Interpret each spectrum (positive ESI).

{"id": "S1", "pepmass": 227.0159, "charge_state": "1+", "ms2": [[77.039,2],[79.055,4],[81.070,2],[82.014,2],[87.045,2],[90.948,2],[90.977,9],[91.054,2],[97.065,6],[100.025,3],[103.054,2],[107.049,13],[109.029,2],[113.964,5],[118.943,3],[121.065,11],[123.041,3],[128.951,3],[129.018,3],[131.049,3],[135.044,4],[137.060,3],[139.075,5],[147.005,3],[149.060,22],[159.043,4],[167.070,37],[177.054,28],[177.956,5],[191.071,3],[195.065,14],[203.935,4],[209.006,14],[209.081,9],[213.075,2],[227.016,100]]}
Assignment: Ion formula probably C7H8NaO7+. It comes off at 0.9 min.

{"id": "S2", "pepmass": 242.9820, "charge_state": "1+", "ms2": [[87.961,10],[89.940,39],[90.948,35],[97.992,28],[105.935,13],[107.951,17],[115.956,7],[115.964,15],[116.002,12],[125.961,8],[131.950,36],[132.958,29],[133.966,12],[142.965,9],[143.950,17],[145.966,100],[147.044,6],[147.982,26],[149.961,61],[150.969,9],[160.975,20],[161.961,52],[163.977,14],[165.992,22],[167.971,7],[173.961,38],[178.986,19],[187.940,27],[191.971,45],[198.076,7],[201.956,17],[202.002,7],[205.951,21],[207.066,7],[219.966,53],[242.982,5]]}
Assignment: Likely inorganic or metal-containing ion. Confidence 0.80. It comes off at 1.0 min.

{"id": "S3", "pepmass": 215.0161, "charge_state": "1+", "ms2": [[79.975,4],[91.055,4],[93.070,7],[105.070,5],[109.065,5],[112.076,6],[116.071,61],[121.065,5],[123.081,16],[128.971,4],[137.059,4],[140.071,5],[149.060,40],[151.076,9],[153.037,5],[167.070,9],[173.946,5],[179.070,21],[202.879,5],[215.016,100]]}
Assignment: Ion formula probably C6H8NaO7+. This scan alone may not settle the call. Much of the strong signal is not assigned to this ion. It comes off at 1.0 min.

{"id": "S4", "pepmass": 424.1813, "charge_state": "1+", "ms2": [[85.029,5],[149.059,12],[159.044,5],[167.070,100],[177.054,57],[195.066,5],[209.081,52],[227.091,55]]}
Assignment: [M+NH4]+ of C17H26O11; a weak lead is COc1cc(C(O)C(CO)OC2OC(CO)C(O)C(O)C2O)cc(OC)c1O or something close to it. Confidence 0.51. It comes off at 1.0 min.
Fragment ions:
85.029: C4H5O2+
149.059: C9H9O2+
159.044: C10H7O2+
167.070: C9H11O3+
177.054: C10H9O3+
195.066: C10H11O4+
209.081: C11H13O4+
227.091: C11H15O5+ (C6H15NO6 lost)
Possible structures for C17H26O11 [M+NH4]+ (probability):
COc1cc(C(O)C(O)CO)cc(OC)c1OC1OC(CO)C(O)C(O)C1O (0.15)
COc1cc(C(O)C(CO)OC2OC(CO)C(O)C(O)C2O)cc(OC)c1O (0.13)
COc1cc(C(OC2OC(CO)C(O)C(O)C2O)C(O)CO)cc(OC)c1O (0.12)
COc1cc(C(O)C(O)COC2OC(CO)C(O)C(O)C2O)cc(OC)c1O (0.03)
not listed (0.57)

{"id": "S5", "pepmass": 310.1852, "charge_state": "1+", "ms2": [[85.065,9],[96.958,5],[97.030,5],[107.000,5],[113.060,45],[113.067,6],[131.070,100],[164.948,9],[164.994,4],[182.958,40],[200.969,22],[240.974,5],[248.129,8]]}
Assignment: [M+Na]+ of C12H25N5O3; a weak lead is isoleucylarginine, CCC(C)C(N)C(=O)NC(CCCN=C(N)N)C(=O)O or something close to it. Another ion of the same compound would help confirm this. Confidence 0.63. It comes off at 1.1 min.
Fragment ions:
85.065: C5H9O+
113.060: C6H9O2+ (C6H16N5NaO lost)
131.070: C6H11O3+ (C6H14N5Na lost)

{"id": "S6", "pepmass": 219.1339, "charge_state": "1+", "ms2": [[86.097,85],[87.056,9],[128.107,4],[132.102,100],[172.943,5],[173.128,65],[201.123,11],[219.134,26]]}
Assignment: [M+H]+ of C9H18N2O4; probably Serylleucine, CC(C)CC(NC(=O)C(N)CO)C(=O)O or a near isomer. Confidence 0.71. It comes off at 1.0 min.
Fragment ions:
86.097: C5H12N+ (C4H7NO4 lost)
87.056: C3H7N2O+ (C6H12O3 lost)
128.107: C7H14NO+ (C2H5NO3 lost)
132.102: C6H14NO2+ (C3H5NO2 lost)
173.128: C8H17N2O2+ (CH2O2 lost)
201.123: C9H17N2O3+ (H2O lost)
219.134: C9H19N2O4+ (precursor)
Possible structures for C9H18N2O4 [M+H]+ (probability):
Serylleucine, CC(C)CC(NC(=O)C(N)CO)C(=O)O (0.71)
Ser-Ile, CCC(C)C(NC(=O)C(N)CO)C(=O)O (0.05)
not listed (0.24)

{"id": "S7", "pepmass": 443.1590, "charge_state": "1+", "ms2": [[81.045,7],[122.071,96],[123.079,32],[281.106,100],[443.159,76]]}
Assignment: Ion formula probably C18H27N4O7S+. Confidence 0.67. It comes off at 1.0 min.
Fragment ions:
81.045: C4H5N2+
122.071: C6H8N3+
123.079: C6H9N3+•
281.106: C12H17N4O2S+ (C6H10O5 lost)
443.159: C18H27N4O7S+ (precursor)
Possible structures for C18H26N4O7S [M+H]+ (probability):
Cc1ncc(Cn2c(C)c(CCOC3OC(CO)C(O)C(O)C3O)sc2=O)c(N)n1 (in silico) (0.17)
not listed (0.83)

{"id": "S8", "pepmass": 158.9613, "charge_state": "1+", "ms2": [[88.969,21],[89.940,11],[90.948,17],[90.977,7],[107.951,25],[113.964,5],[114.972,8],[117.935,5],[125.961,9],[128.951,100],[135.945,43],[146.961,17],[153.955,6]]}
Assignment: Likely inorganic or metal-containing ion. Confidence 0.80. It comes off at 1.2 min.

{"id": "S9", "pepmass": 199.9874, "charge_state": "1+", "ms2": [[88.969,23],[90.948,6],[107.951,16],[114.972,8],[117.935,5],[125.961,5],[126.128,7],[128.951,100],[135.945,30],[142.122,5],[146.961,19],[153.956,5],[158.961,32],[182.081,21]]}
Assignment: Likely inorganic or metal-containing ion. Confidence 0.80. It comes off at 1.2 min.

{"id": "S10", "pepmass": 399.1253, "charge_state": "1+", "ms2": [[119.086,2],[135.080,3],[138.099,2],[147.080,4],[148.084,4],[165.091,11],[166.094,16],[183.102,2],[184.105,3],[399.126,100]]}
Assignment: Ion formula probably C16H24NaO10+. Another ion of the same compound would help confirm this. It comes off at 0.9 min.

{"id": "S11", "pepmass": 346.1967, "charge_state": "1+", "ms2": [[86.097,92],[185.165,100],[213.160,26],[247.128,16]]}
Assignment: Ion C15H28N3O6+, likely [M+H]+ of C15H27N3O6; structure open. Likely class: Polypeptides. Confidence 1.00. It comes off at 1.2 min.
Fragment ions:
86.097: C5H12N+
185.165: C10H21N2O+ (C5H7NO5 lost)
213.160: C11H21N2O2+ (C4H7NO4 lost)
247.128: C10H19N2O5+ (C5H9NO lost)
Possible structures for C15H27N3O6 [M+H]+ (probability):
Leu-Val-Asp, CC(C)CC(N)C(=O)NC(C(=O)NC(CC(=O)O)C(=O)O)C(C)C (0.30)
Ile-Val-Asp, CCC(C)C(N)C(=O)NC(C(=O)NC(CC(=O)O)C(=O)O)C(C)C (0.10)
not listed (0.60)

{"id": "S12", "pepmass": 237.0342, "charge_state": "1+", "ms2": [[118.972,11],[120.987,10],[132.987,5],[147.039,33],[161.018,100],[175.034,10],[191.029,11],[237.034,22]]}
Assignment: Likely inorganic or metal-containing ion. This scan alone may not settle the call. Confidence 0.78. It comes off at 1.3 min.

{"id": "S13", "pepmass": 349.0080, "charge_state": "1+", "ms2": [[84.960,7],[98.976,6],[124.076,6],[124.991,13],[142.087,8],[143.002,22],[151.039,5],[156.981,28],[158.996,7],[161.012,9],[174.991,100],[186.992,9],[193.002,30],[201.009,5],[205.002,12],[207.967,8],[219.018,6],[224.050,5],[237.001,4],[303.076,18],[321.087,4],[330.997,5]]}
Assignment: Likely metal adduct ion. Confidence 0.57. It comes off at 0.9 min.

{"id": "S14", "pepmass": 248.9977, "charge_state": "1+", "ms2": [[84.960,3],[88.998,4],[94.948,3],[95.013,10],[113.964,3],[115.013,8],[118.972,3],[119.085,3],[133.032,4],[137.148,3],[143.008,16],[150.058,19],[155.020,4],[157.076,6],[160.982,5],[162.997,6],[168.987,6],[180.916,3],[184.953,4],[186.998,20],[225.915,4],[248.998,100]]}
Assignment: Likely inorganic or metal-containing ion. This scan alone may not settle the call. Confidence 0.78. It comes off at 1.0 min.

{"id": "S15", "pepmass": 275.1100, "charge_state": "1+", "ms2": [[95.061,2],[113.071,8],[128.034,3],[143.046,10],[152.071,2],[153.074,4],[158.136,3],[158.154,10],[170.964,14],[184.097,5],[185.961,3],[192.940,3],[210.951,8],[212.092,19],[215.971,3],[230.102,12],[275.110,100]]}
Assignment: Composition C10H20NaO7+; not identified further. Another ion of the same compound would help confirm this. It comes off at 1.0 min.

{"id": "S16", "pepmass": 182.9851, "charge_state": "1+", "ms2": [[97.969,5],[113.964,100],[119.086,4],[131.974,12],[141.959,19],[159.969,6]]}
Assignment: Likely inorganic or metal-containing ion. Confidence 0.80. It comes off at 1.1 min.

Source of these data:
Organism: Stachytarpheta cayennensis
MS platform: Q Exactive
Preparation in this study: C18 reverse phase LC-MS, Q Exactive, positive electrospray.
Run details: latitude and longitude as deposited: 21.63 N, 158.05 W; method: C18 reverse phase, positive mode, Q Exactive; material: plant; extract: methanol-water (4:1)
Study: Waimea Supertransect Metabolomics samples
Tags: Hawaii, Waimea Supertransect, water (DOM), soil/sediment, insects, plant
